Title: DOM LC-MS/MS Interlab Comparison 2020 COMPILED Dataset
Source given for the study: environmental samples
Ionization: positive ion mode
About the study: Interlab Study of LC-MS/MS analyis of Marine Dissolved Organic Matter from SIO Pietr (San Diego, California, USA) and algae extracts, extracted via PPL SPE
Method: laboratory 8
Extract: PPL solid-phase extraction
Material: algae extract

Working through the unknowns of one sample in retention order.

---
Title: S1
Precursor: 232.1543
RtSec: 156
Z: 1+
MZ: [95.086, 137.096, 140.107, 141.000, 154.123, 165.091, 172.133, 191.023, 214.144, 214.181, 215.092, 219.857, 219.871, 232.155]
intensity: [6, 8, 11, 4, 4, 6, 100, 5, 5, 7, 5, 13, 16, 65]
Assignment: Composition C11H22NO4+; not identified further. A better scan would help confirm this. Estimated probability 0.97.
Peak formulas, by exact mass: 95.086: C7H11+; 137.096: C9H13O+ loss of C2H9NO3; 140.107: C8H14NO+ loss of C3H8O3; 154.123: C9H16NO+ loss of C2H6O3; 165.091: C10H13O2+ loss of CH9NO2; 172.133: C9H18NO2+ loss of C2H4O2; 214.144: C11H20NO3+ loss of H2O; 232.155: C11H22NO4+ (precursor)

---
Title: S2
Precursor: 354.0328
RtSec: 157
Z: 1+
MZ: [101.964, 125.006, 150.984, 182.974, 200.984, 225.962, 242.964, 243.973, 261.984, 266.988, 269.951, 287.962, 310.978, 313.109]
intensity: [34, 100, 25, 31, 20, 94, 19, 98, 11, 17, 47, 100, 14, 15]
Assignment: Likely inorganic or metal-containing ion. Estimated probability 0.80.

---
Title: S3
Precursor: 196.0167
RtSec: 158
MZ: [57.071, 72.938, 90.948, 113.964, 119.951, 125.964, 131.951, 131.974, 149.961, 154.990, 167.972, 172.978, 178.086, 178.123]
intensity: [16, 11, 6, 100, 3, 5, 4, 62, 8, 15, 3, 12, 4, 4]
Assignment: Likely inorganic or metal-containing ion. Estimated probability 0.80.

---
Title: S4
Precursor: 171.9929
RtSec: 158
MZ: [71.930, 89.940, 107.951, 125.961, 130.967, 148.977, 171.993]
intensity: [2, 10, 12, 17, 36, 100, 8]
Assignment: Likely inorganic or metal-containing ion. Estimated probability 0.80.

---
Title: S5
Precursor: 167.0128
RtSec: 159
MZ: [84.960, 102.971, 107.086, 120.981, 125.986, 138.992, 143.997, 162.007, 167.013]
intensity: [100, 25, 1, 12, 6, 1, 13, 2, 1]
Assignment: Likely inorganic or metal-containing ion. Estimated probability 0.80.

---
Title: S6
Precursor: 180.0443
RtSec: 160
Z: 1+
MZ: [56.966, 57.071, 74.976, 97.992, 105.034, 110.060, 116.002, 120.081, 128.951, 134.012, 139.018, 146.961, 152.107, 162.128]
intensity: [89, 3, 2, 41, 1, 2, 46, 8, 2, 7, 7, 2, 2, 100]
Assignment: Likely calcium adduct ion: CaC6H10N3O+. Estimated probability 0.77.

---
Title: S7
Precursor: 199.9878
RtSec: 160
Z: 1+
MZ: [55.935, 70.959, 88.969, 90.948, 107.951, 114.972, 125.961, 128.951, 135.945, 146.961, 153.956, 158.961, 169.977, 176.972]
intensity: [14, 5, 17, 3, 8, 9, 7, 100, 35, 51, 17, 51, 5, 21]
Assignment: Likely inorganic or metal-containing ion. Estimated probability 0.80.

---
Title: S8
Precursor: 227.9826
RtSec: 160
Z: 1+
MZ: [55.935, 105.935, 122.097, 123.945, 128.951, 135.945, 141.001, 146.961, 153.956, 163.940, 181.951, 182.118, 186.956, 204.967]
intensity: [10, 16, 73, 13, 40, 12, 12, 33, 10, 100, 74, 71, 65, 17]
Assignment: Likely iron adduct ion: FeC6H8N2O4+. Estimated probability 0.81.

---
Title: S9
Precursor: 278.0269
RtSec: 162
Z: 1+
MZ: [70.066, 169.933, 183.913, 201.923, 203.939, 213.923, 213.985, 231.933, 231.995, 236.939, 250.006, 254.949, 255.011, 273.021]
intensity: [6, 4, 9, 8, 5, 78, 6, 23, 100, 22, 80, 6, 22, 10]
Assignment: Likely metal adduct ion. Estimated probability 0.59.

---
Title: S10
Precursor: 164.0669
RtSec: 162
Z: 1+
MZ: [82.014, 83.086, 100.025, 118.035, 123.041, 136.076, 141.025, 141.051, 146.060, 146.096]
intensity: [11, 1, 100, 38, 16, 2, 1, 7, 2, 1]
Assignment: Likely magnesium adduct ion: MgC6H10N3O+. Estimated probability 0.56.

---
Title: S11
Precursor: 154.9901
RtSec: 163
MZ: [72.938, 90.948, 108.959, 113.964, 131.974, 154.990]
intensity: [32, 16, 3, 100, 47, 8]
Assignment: Likely inorganic or metal-containing ion. Estimated probability 0.80.

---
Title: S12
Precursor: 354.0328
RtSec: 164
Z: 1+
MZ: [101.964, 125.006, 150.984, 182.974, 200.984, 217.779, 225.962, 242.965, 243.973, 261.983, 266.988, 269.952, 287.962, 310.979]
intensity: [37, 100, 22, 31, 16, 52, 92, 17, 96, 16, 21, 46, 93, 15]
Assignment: Likely inorganic or metal-containing ion. Estimated probability 0.80.

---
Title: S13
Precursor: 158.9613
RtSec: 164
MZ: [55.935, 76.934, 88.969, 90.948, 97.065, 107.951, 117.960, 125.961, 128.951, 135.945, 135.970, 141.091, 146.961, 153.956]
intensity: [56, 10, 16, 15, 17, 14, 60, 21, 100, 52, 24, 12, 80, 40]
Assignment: Likely inorganic or metal-containing ion. Estimated probability 0.80.

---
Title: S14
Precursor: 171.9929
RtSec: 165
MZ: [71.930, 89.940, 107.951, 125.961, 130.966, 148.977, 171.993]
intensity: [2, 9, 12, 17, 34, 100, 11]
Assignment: Likely inorganic or metal-containing ion. Estimated probability 0.80.

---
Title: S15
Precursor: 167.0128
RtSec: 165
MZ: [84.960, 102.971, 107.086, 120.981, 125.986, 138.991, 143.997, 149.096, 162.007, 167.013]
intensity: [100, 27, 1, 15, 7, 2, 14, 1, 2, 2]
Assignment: Likely inorganic or metal-containing ion. Estimated probability 0.80.
